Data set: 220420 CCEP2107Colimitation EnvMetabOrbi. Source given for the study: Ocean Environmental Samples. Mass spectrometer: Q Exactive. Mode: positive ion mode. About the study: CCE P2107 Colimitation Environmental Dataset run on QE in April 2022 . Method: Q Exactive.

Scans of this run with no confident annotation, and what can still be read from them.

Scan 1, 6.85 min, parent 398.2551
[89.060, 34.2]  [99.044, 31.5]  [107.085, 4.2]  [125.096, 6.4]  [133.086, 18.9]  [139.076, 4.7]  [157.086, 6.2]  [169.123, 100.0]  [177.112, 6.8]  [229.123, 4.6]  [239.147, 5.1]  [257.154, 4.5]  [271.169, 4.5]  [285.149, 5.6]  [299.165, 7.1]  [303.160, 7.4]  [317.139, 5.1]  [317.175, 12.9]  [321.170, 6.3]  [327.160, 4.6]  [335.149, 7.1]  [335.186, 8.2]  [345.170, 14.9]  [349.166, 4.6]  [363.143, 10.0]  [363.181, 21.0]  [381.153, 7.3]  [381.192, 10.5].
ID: Low-mass fragments fit 169.123 C10H17O2+, 157.086 C8H13O3+, 133.086 C6H13O3+, 125.096 C8H13O+, 99.044 C5H7O2+, 89.060 C4H9O2+. Possible markers: 133.086 (polyethylene glycol unit), 89.060 (polyethylene glycol unit). Candidate ion formulas, none certain: C21H36NO6+ 0.12.

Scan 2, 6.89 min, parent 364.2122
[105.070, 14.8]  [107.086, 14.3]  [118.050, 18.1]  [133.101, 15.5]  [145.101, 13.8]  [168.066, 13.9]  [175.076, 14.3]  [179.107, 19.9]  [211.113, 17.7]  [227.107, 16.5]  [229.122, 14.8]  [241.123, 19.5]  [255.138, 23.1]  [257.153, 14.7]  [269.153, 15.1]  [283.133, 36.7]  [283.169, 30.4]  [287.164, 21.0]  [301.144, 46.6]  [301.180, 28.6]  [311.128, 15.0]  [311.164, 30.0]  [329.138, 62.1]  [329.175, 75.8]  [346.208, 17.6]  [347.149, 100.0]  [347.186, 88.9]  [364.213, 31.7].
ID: Ion C20H30NO5+, likely [M+NH4]+ of C20H26O5; structure open.
Annotated peaks: 105.070: C8H9+; 107.086: C8H11+; 133.101: C10H13+; 145.101: C11H13+; 168.066: C8H10NO3+; 175.076: C11H11O2+; 179.107: C11H15O2+; 229.122: C15H17O2+; 255.138: C17H19O2+; 257.153: C17H21O2+; 283.133: C18H19O3+ (C2H11NO2 lost); 283.169: C19H23O2+ (CH7NO3 lost); 287.164: C18H23O3+ (C2H7NO2 lost); 301.144: C18H21O4+ (C2H9NO lost); 301.180: C19H25O3+ (CH5NO2 lost); 311.164: C20H23O3+ (2 H2O + NH3 lost); 329.175: C20H25O4+ (H2O + NH3 lost); 347.186: C20H27O5+ (NH3 lost); 364.213: C20H30NO5+ precursor

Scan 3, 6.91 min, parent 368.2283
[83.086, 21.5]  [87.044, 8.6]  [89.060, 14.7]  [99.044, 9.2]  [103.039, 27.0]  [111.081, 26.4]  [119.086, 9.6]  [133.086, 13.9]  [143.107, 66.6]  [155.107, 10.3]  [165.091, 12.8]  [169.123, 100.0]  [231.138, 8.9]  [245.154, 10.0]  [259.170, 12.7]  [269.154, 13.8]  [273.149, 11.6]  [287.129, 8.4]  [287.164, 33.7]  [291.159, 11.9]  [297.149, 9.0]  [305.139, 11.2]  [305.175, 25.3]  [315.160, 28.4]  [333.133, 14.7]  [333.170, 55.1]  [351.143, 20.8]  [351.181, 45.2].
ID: Ion C16H34NO8+, likely [M+NH4]+ of C16H30O8; structure open.
Annotated peaks: 83.086: C6H11+; 87.044: C4H7O2+; 89.060: C4H9O2+; 99.044: C5H7O2+; 103.039: C4H7O3+; 111.081: C7H11O+; 119.086: C9H11+; 133.086: C6H13O3+; 143.107: C8H15O2+; 155.107: C9H15O2+; 165.091: C10H13O2+; 169.123: C10H17O2+

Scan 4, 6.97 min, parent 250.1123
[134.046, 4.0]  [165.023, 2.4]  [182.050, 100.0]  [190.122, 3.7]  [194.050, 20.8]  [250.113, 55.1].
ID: [M+H]+ of C11H15N5S, probably N-(3-methylbut-2-enyl)-2-methylsulfanyl-7H-purin-6-amine, CSc1nc(NCC=C(C)C)c2[nH]cnc2n1. Likely class: Imidazopyrimidines.
Annotated peaks: 182.050: C6H8N5S+ (piece *Nc1nc(SC)nc2nc[nH]c12); 194.050: C7H8N5S+ (piece *CNc1nc(SC)nc2nc[nH]c12); 250.113: C11H16N5S+ precursor
Possible structures for C11H15N5S [M+H]+ (probability): N-(3-methylbut-2-enyl)-2-methylsulfanyl-7H-purin-6-amine, CSc1nc(NCC=C(C)C)c2[nH]cnc2n1: 0.76; other: 0.24

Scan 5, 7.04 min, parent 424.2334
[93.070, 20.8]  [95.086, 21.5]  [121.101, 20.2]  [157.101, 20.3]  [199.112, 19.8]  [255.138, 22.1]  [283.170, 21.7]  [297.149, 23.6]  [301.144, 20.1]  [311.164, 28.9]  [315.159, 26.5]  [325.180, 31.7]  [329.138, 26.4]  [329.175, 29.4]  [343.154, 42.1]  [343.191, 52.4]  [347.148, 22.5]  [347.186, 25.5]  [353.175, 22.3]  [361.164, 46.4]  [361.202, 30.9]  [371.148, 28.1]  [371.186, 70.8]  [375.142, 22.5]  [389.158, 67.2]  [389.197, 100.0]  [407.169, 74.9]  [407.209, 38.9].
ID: Ion C22H34NO7+, likely [M+NH4]+ of C22H30O7; structure open.
Annotated peaks: 93.070: C7H9+; 95.086: C7H11+; 121.101: C9H13+; 157.101: C12H13+; 199.112: C14H15O+; 283.170: C19H23O2+; 297.149: C19H21O3+; 311.164: C20H23O3+; 315.159: C19H23O4+; 325.180: C21H25O3+ (CH9NO4 lost); 329.138: C19H21O5+ (C3H13NO2 lost); 329.175: C20H25O4+ (C2H9NO3 lost); 343.154: C20H23O5+ (C2H11NO2 lost); 343.191: C21H27O4+ (CH7NO3 lost); 347.148: C19H23O6+ (C3H11NO lost); 347.186: C20H27O5+ (C2H7NO2 lost); 353.175: C22H25O4+ (H9NO3 lost); 361.164: C20H25O6+ (C2H9NO lost); 361.202: C21H29O5+ (CH5NO2 lost); 371.186: C22H27O5+ (2 H2O + NH3 lost); 389.197: C22H29O6+ (H2O + NH3 lost)

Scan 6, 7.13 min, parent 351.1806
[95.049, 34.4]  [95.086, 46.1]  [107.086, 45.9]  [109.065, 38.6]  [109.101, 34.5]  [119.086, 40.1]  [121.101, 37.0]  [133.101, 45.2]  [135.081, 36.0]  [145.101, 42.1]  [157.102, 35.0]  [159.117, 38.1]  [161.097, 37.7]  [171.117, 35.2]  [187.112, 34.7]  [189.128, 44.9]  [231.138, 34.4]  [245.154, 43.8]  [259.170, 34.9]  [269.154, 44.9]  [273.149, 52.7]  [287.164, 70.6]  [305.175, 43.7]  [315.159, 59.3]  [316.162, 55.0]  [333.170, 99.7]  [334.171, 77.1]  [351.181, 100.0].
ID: Ion C19H27O6+, likely [M+H]+ of C19H26O6; structure open.
Annotated peaks: 95.049: C6H7O+; 95.086: C7H11+; 107.086: C8H11+; 109.065: C7H9O+; 109.101: C8H13+; 119.086: C9H11+; 121.101: C9H13+; 133.101: C10H13+; 135.081: C9H11O+; 145.101: C11H13+; 157.102: C12H13+; 159.117: C12H15+; 161.097: C11H13O+; 171.117: C13H15+; 187.112: C13H15O+; 189.128: C13H17O+; 231.138: C15H19O2+; 245.154: C16H21O2+; 259.170: C17H23O2+ (C2H4O4 lost); 269.154: C18H21O2+ (CH6O4 lost); 273.149: C17H21O3+ (C2H6O3 lost); 287.164: C18H23O3+ (CH2O2 + H2O lost); 305.175: C18H25O4+ (CH2O2 lost); 315.159: C19H23O4+ (2 H2O lost); 333.170: C19H25O5+ (H2O lost); 351.181: C19H27O6+ precursor

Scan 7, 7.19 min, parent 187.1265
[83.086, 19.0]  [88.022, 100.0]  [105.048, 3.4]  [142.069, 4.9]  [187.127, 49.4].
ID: [M+H]+ of C9H18N2S, probably 3-cyclohexyl-1,1-dimethylthiourea, CN(C)C(=S)NC1CCCCC1.
Annotated peaks: 83.086: C6H11+ (piece *C1CCCCC1); 88.022: C3H6NS+ (C6H13N lost); 142.069: C7H12NS+ (C2H7N lost); 187.127: C9H19N2S+ precursor
Possible structures for C9H18N2S [M+H]+ (probability): 3-cyclohexyl-1,1-dimethylthiourea, CN(C)C(=S)NC1CCCCC1: 0.76; other: 0.24

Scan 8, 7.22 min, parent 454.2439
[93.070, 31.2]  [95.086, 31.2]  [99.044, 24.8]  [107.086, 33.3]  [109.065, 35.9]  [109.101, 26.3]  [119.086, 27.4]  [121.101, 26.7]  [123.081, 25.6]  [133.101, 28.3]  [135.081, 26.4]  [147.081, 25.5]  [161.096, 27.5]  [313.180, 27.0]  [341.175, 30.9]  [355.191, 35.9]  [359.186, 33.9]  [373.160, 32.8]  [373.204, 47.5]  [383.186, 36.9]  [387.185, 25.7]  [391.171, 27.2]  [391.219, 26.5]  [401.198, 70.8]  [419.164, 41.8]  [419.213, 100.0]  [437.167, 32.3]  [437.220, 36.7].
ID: Ion C23H36NO8+, likely [M+NH4]+ of C23H32O8; structure open.
Annotated peaks: 93.070: C7H9+; 95.086: C7H11+; 99.044: C5H7O2+; 107.086: C8H11+; 109.065: C7H9O+; 109.101: C8H13+; 119.086: C9H11+; 121.101: C9H13+; 123.081: C8H11O+; 133.101: C10H13+; 135.081: C9H11O+; 147.081: C10H11O+; 161.096: C11H13O+; 313.180: C20H25O3+; 341.175: C21H25O4+; 355.191: C22H27O4+ (CH9NO4 lost); 359.186: C21H27O5+ (C2H9NO3 lost); 383.186: C23H27O5+ (H9NO3 lost); 401.198: C23H29O6+ (2 H2O + NH3 lost)

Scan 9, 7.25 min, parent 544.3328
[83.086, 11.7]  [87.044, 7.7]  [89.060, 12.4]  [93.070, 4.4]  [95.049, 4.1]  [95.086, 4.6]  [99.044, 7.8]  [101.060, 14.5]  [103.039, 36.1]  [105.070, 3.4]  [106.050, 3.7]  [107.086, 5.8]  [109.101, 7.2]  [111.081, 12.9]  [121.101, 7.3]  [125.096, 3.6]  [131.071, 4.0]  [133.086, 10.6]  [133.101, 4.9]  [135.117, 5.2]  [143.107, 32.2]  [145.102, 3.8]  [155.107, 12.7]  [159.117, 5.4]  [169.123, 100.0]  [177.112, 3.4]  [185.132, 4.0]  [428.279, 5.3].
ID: Ion C24H50NO12+, likely [M+NH4]+ of C24H46O12; structure open. Likely class: Carboxylic acids and derivatives. A better scan would help confirm this.
Annotated peaks: 83.086: C6H11+; 87.044: C4H7O2+; 89.060: C4H9O2+; 93.070: C7H9+; 95.049: C6H7O+; 95.086: C7H11+; 99.044: C5H7O2+; 101.060: C5H9O2+; 103.039: C4H7O3+; 107.086: C8H11+; 109.101: C8H13+; 111.081: C7H11O+; 121.101: C9H13+; 131.071: C6H11O3+; 133.086: C6H13O3+; 133.101: C10H13+; 135.117: C10H15+; 143.107: C8H15O2+; 155.107: C9H15O2+; 159.117: C12H15+; 169.123: C10H17O2+; 185.132: C14H17+

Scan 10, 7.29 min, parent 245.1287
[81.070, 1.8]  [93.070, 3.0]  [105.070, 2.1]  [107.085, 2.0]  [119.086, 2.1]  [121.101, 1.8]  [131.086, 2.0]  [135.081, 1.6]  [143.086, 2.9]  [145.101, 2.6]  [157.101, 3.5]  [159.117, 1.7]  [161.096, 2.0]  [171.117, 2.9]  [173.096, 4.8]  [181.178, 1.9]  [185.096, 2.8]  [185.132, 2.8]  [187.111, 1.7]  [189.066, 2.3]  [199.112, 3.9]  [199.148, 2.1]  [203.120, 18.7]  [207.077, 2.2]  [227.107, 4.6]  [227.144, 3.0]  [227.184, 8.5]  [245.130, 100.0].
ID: Tentative composition C14H17N2O2+.

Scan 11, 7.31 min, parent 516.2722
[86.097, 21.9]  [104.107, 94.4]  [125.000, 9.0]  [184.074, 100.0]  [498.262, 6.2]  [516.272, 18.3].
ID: A weak lead: LPC 17:5;O, C25H42NO8P, [M+H]+.
Annotated peaks: 86.097: C5H12N+; 104.107: C5H14NO+; 125.000: C2H6O4P+; 184.074: C5H15NO4P+; 498.262: C25H41NO7P+ (H2O lost); 516.272: C25H43NO8P+ precursor

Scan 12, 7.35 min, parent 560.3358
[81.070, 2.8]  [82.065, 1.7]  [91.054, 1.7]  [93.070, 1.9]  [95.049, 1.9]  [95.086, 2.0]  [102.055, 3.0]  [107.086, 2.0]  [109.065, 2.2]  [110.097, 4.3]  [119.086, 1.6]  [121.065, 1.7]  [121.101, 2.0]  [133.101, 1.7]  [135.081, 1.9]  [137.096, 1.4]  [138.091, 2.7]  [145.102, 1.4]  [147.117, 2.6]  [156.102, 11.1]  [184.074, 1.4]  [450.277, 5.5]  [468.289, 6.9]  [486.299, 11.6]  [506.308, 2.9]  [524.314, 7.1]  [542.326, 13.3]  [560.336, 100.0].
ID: Losses from the precursor: H2O to 542.326. Candidate ion formulas, none certain: C28H51NO8P+ 0.86; C33H47NNaO5+ 0.14. Top candidate: [M+H]+ of C28H50NO8P. If C28H51NO8P+: main product ions: 542.326 C28H49NO7P+, 524.314 C28H47NO6P+, 486.299 C25H45NO6P+, 468.289 C25H43NO5P+, 450.277 C25H41NO4P+, 184.074 C5H15NO4P+, 156.102 C8H14NO2+, 147.117 C11H15+, 145.102 C11H13+, 138.091 C8H12NO+, 137.096 C9H13O+, 135.081 C9H11O+, 133.101 C10H13+, 121.101 C9H13+, 121.065 C8H9O+, 119.086 C9H11+, 110.097 C7H12N+, 109.065 C7H9O+, 107.086 C8H11+, 102.055 C4H8NO2+, 95.086 C7H11+, 95.049 C6H7O+, 93.070 C7H9+, 91.054 C7H7+, 82.065 C5H8N+, 81.070 C6H9+.

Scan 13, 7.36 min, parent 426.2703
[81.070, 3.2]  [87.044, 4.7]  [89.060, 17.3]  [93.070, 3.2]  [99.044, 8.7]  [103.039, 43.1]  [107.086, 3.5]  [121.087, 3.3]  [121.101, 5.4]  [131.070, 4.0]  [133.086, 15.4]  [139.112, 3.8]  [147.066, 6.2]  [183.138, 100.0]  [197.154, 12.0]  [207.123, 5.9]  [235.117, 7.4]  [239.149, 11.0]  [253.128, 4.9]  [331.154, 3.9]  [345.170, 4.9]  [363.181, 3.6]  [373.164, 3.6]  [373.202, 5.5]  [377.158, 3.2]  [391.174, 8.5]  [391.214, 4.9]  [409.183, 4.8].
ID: Ion C19H40NO9+, likely [M+NH4]+ of C19H36O9; structure open.
Annotated peaks: 87.044: C4H7O2+; 89.060: C4H9O2+; 99.044: C5H7O2+; 103.039: C4H7O3+; 121.101: C9H13+; 133.086: C6H13O3+; 147.066: C6H11O4+; 183.138: C11H19O2+; 197.154: C12H21O2+; 207.123: C9H19O5+; 235.117: C10H19O6+; 239.149: C10H23O6+; 253.128: C10H21O7+

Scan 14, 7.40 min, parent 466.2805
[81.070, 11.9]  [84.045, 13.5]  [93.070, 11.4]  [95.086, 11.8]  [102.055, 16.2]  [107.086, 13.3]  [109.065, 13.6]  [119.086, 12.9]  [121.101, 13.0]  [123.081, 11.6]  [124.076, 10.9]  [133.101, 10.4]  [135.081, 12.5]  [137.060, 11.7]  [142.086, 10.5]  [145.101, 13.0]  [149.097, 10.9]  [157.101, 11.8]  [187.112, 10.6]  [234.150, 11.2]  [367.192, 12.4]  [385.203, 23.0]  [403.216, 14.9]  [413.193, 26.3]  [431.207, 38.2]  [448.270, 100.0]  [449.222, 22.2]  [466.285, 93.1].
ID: Losses from the precursor: H2O to 448.270. Low-mass fragments fit 157.101 C12H13+, 149.097 C10H13O+, 145.101 C11H13+, 142.086 C7H12NO2+, 137.060 C8H9O2+, 135.081 C9H11O+, 133.101 C10H13+, 124.076 C7H10NO+, 123.081 C8H11O+, 121.101 C9H13+, 119.086 C9H11+, 109.065 C7H9O+, 107.086 C8H11+, 102.055 C4H8NO2+, 95.086 C7H11+, 93.070 C7H9+, 84.045 C4H6NO+, 81.070 C6H9+.

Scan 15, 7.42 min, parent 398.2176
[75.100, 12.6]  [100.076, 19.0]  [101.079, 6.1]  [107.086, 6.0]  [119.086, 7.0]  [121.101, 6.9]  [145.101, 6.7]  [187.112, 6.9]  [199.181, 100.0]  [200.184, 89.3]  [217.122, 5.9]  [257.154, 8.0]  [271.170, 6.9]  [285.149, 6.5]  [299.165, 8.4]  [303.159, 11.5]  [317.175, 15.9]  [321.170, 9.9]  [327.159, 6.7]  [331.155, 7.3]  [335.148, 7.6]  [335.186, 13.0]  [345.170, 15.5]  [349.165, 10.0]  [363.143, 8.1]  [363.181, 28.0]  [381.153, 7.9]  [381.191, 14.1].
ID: Ion C20H32NO7+, likely [M+NH4]+ of C20H28O7; structure open. Some main peaks are unassigned, so the spectrum may be mixed.

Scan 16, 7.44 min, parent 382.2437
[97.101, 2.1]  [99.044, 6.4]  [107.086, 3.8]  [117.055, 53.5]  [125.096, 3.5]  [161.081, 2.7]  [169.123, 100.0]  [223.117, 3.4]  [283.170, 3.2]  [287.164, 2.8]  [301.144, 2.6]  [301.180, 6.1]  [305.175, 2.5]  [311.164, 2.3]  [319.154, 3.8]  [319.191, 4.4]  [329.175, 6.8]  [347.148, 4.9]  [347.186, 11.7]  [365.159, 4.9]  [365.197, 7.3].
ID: Ion C17H36NO8+, likely [M+NH4]+ of C17H32O8; structure open.
Annotated peaks: 99.044: C5H7O2+; 117.055: C5H9O3+; 169.123: C10H17O2+

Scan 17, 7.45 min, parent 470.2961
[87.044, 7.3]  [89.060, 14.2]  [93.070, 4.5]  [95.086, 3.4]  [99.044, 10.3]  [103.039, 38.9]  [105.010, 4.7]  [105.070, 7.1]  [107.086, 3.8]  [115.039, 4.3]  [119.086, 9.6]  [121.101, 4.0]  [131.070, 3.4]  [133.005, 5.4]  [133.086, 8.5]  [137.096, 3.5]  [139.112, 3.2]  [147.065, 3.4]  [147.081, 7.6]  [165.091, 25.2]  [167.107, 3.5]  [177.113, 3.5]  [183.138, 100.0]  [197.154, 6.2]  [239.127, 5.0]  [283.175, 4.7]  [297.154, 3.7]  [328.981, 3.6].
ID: Ion C21H44NO10+, likely [M+NH4]+ of C21H40O10; structure open.
Annotated peaks: 87.044: C4H7O2+; 89.060: C4H9O2+; 93.070: C7H9+; 99.044: C5H7O2+; 103.039: C4H7O3+; 105.070: C8H9+; 115.039: C5H7O3+; 119.086: C9H11+; 121.101: C9H13+; 133.086: C6H13O3+; 147.081: C10H11O+; 165.091: C10H13O2+; 183.138: C11H19O2+; 197.154: C12H21O2+; 283.175: C12H27O7+

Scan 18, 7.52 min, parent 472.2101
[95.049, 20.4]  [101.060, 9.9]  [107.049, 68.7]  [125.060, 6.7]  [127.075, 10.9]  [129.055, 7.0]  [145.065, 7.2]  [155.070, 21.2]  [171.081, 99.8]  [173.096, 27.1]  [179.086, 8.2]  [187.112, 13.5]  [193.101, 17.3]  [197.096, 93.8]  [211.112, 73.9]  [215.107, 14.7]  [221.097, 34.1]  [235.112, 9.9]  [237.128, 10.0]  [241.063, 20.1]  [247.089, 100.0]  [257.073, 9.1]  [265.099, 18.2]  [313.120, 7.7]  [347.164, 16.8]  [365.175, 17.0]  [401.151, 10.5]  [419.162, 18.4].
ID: Tentative composition C23H35ClNO7+.
Annotated peaks: 95.049: C6H7O+; 101.060: C5H9O2+; 107.049: C7H7O+; 125.060: C7H9O2+; 127.075: C7H11O2+; 129.055: C6H9O3+; 145.065: C10H9O+; 155.070: C8H11O3+; 171.081: C12H11O+; 173.096: C12H13O+; 179.086: C14H11+; 187.112: C13H15O+; 193.101: C15H13+; 197.096: C14H13O+; 211.112: C15H15O+; 215.107: C14H15O2+; 221.097: C16H13O+; 235.112: C17H15O+; 237.128: C17H17O+; 241.063: C12H14ClO3+; 247.089: C15H16ClO+; 257.073: C16H14ClO+; 265.099: C15H18ClO2+; 313.120: C16H22ClO4+; 347.164: C20H26ClNO2+•; 365.175: C20H28ClNO3+•; 419.162: C23H28ClO5+ (2 H2O + NH3 lost)

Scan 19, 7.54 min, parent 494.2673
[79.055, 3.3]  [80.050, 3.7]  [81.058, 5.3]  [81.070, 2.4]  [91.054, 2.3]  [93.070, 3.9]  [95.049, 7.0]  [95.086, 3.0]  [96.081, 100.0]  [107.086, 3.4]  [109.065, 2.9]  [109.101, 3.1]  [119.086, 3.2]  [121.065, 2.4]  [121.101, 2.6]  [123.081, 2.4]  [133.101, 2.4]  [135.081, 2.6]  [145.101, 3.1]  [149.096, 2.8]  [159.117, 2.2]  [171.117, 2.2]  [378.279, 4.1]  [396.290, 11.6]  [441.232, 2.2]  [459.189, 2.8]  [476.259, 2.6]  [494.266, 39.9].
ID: Losses from the precursor: H3PO4 to 396.290. Candidate ion formulas, none certain: C26H41NO6P+ 0.85. Top candidate: [M+H]+ of C26H40NO6P. If C26H41NO6P+: assigned ions: 396.290 C26H38NO2+, 96.081 C6H10N+, 95.049 C6H7O+.
